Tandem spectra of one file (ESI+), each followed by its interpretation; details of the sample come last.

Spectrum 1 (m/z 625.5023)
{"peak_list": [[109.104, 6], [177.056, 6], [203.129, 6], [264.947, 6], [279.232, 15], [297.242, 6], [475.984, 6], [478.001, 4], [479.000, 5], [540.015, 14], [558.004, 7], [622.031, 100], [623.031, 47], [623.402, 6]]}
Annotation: Ion formula probably C37H69O7+. Another ion of the same compound would help confirm this. Some main peaks are unassigned, so the spectrum may be mixed. Retention 525 s.

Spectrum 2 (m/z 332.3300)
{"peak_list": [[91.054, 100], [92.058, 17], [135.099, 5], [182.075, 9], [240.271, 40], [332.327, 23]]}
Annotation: [M]+ of C23H42N; a weak lead is Benzyl-dimethyl-tetradecylammonium, CCCCCCCCCCCCCC[N+](C)(C)Cc1ccccc1 or something close to it. (p = 0.58). Retention 546 s.
Chance of each structure: Benzyl-dimethyl-tetradecylammonium, CCCCCCCCCCCCCC[N+](C)(C)Cc1ccccc1 as [M]+ (0.58); Piptamine(antibiotic), CCCCCCCCCCCCCCCN(C)Cc1ccccc1 as [M+H]+ (0.07); N-benzylhexadecan-1-amine, CCCCCCCCCCCCCCCCNCc1ccccc1 as [M+H]+ (0.04); none of these (0.31)
Annotated peaks: 332.327 = C23H42N+ precursor; 91.054 = C7H7+

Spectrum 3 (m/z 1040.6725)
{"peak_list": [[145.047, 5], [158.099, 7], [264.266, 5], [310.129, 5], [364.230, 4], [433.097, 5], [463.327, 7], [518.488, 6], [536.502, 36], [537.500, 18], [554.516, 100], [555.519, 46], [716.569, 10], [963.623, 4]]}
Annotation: Ion formula probably C52H98NO19+. Some main peaks are unassigned, so the spectrum may be mixed. Retention 558 s.

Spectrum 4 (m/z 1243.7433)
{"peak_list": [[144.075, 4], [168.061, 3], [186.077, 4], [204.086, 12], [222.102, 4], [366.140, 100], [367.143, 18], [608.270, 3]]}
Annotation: Ion formula probably C60H111N2O24+. This scan alone may not settle the call. (p = 0.65). Retention 559 s.
Chance of each structure for C60H110N2O24 [M+H]+: GA1 t18:0/16:1, CCCCCCCCCC=CCCCCC(=O)NC(COC1OC(CO)C(OC2OC(CO)C(OC3OC(CO)C(O)C(OC4OC(CO)C(O)C(O)C4O)C3NC(C)=O)C(O)C2O)C(O)C1O)C(O)C(O)CCCCCCCCCCCCCC (0.09); Gb4Cer t18:0/16:1, CCCCCCC=CCCCCCCCC(=O)NC(COC1OC(CO)C(OC2OC(CO)C(OC3OC(CO)C(O)C(OC4OC(CO)C(O)C(O)C4NC(C)=O)C3O)C(O)C2O)C(O)C1O)C(O)C(O)CCCCCCCCCCCCCC (0.06); iGb4Cer t18:0/16:1, CCCCCCC=CCCCCCCCC(=O)NC(COC1OC(CO)C(OC2OC(CO)C(O)C(OC3OC(CO)C(O)C(OC4OC(CO)C(O)C(O)C4NC(C)=O)C3O)C2O)C(O)C1O)C(O)C(O)CCCCCCCCCCCCCC (0.03); none of these (0.82)
Annotated peaks: 366.140 = C14H24NO10+; 204.086 = C8H14NO5+

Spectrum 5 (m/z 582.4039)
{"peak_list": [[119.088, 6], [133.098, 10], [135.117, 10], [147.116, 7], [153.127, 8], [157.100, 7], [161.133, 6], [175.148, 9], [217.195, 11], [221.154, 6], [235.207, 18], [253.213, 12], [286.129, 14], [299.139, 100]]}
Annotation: By mass alone: 147.116 C11H15+. No formula scored well. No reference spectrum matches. Retention 560 s.

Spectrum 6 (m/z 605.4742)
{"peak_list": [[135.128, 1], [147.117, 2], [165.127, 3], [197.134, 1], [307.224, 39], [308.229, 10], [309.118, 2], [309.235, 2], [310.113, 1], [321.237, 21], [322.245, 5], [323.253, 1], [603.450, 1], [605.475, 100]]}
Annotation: Ion formula probably C35H66NaO6+. This scan alone may not settle the call. (p = 0.69). Retention 561 s.
Annotated peaks: 605.475 = C35H66NaO6+ precursor; 307.224 = C17H32NaO3+; 165.127 = C11H17O+; 147.117 = C11H15+

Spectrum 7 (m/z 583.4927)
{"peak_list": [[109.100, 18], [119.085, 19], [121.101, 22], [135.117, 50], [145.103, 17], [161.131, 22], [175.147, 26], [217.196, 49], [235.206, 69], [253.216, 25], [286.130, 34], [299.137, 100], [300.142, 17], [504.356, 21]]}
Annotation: Ion formula probably C35H67O6+. Another ion of the same compound would help confirm this. Retention 561 s.

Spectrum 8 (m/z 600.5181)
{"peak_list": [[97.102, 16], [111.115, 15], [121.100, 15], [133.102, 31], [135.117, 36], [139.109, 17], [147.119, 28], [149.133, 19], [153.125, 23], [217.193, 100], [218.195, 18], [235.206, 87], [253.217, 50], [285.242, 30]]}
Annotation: C35H70NO6+; most likely C35H66O6 as [M+NH4]+. No structure assigned. This scan alone may not settle the call. (p = 0.78). Retention 561 s.
Annotated peaks: 285.242 = C17H33O3+; 253.217 = C16H29O2+; 235.206 = C16H27O+; 149.133 = C11H17+; 135.117 = C10H15+; 133.102 = C10H13+; 121.100 = C9H13+; 97.102 = C7H13+

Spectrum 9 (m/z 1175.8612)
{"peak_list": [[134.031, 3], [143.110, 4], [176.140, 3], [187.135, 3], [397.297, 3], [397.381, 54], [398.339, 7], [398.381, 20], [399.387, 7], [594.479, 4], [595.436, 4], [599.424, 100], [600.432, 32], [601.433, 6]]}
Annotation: Ion formula probably C70H120NaO12+. Some main peaks are unassigned, so the spectrum may be mixed. Retention 571 s.

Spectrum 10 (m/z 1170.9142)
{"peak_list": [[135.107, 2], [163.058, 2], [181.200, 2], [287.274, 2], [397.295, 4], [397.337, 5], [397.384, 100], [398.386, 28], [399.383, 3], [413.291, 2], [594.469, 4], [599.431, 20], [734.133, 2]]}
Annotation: Ion formula probably C70H124NO12+. Another ion of the same compound would help confirm this. (p = 0.74). Retention 572 s.
Annotated peaks: 397.384 = C29H49+

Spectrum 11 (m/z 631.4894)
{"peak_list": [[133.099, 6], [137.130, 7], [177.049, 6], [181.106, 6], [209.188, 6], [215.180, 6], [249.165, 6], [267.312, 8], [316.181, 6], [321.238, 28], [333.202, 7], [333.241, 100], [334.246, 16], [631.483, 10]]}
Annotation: C37H68NaO6+; most likely C37H68O6 as [M+Na]+. No structure assigned. Likely class: Fatty Acyls. (p = 0.85). Retention 578 s.
Chance of each structure for C37H68O6 [M+Na]+: CCCCCCC(O)CC=CCCCCCCCC(=O)OCOC(=O)CCCCCCCC=CCC(O)CCCCCC (0.35); CCCCCC=CCC(O)CCCCCCCCC(=O)OCOC(=O)CCCCCCCCC(O)CC=CCCCCC (0.06); none of these (0.59)
Annotated peaks: 631.483 = C37H68NaO6+ precursor; 333.202 = C18H30NaO4+; 215.180 = C16H23+; 209.188 = C12H26NaO+

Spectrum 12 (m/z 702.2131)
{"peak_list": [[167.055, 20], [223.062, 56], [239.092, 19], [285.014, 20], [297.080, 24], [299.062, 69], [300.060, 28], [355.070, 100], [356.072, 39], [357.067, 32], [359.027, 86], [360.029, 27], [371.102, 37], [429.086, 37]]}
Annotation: Likely siloxane background ion. (p = 0.95). Retention 583 s.

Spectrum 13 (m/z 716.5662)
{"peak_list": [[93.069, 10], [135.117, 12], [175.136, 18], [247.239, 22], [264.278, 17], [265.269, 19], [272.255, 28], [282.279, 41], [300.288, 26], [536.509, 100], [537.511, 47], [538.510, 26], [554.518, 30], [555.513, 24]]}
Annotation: Ion formula probably C40H78NO9+. Retention 601 s.

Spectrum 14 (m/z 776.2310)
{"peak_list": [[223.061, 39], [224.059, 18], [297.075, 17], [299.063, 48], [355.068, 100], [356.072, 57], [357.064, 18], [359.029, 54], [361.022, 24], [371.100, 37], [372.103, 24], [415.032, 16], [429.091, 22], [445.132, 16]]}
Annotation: Likely siloxane background ion. (p = 0.95). Retention 613 s.

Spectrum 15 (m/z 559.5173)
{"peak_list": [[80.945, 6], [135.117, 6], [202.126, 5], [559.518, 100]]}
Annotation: The ion is C34H68N2NaO2+. Another ion of the same compound would help confirm this. Retention 613 s.

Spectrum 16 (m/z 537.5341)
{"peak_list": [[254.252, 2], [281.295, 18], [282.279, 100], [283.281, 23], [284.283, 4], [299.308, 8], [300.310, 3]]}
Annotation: C34H69N2O2+; most likely C34H68N2O2 as [M+H]+. No structure assigned. This scan alone may not settle the call. (p = 0.93). Retention 614 s.
Chance of each structure for C34H68N2O2 [M+H]+: N-[2-(hexadecanoylamino)ethyl]hexadecanamide, CCCCCCCCCCCCCCCC(=O)NCCNC(=O)CCCCCCCCCCCCCCC (0.45); none of these (0.55)
Annotated peaks: 282.279 = C18H36NO+; 281.295 = C18H37N2+

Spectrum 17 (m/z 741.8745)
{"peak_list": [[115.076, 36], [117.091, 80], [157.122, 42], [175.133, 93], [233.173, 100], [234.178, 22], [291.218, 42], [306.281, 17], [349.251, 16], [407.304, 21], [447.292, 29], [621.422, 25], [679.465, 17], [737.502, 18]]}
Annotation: By mass alone: 157.122 C9H17O2+, 117.091 C6H13O2+, 115.076 C6H11O2+. No formula scored well. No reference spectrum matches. Retention 624 s.

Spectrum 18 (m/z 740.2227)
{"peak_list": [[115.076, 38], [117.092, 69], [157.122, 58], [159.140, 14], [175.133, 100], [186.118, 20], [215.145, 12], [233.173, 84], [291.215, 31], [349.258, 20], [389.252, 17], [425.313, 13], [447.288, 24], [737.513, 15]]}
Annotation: No formula scored well. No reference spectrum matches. Retention 631 s.

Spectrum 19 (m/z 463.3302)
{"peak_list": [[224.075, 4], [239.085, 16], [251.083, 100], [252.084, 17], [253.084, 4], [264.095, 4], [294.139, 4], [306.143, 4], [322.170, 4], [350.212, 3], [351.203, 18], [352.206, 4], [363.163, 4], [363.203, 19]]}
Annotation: The ion is C30H43N2O2+. This scan alone may not settle the call. Retention 641 s.

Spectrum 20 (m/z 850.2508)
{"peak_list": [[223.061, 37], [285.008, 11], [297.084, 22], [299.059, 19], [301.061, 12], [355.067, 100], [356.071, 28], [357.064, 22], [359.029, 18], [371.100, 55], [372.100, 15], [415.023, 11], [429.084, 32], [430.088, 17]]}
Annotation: Likely siloxane background ion. (p = 0.95). Retention 644 s.

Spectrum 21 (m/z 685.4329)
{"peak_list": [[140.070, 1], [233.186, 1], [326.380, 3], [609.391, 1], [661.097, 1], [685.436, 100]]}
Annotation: Ion formula probably C42H63NaO4P+. Another ion of the same compound would help confirm this. Retention 703 s.

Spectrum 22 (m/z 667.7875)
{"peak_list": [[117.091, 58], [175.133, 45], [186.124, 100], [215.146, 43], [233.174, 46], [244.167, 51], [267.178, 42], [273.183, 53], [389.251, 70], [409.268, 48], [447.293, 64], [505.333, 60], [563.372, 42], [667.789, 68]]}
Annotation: By mass alone: 117.091 C6H13O2+. No formula scored well. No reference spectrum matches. Retention 706 s.

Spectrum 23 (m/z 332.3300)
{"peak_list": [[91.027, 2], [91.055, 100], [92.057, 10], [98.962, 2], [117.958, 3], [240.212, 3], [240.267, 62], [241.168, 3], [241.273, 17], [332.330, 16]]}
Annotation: [M]+ of C23H42N; probably Benzyl-dimethyl-tetradecylammonium, CCCCCCCCCCCCCC[N+](C)(C)Cc1ccccc1 or a near isomer. Likely class: Benzene and substituted derivatives. This scan alone may not settle the call. (p = 0.83). Retention 731 s.
Chance of each structure for C23H42N [M]+: Benzyl-dimethyl-tetradecylammonium, CCCCCCCCCCCCCC[N+](C)(C)Cc1ccccc1 (0.83); none of these (0.17)
Annotated peaks: 332.330 = C23H42N+ precursor; 91.055 = C7H7+

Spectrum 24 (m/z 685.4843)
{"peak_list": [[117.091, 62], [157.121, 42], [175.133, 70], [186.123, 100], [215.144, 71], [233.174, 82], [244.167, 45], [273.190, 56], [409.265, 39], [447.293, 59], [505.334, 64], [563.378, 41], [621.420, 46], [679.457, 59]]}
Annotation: By mass alone: 117.091 C6H13O2+. No formula scored well. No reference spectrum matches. Retention 735 s.

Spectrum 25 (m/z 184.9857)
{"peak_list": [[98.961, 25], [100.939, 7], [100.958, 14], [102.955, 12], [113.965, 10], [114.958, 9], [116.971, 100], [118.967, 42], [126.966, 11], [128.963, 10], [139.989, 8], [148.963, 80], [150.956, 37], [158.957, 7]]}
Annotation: Likely inorganic or metal-containing ion. (p = 0.80). Retention 819 s.

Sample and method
Organism: Mus musculus
MS platform: maXis
Preparation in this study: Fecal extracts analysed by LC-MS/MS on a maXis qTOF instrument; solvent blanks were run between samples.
This injection: treatment: antibiotics (ampicillin, vancomycin, neomycin, metronidazole) and bile acid gavage; method: maXis qTOF, LC-MS/MS; material: feces; time: 24 hours
Study: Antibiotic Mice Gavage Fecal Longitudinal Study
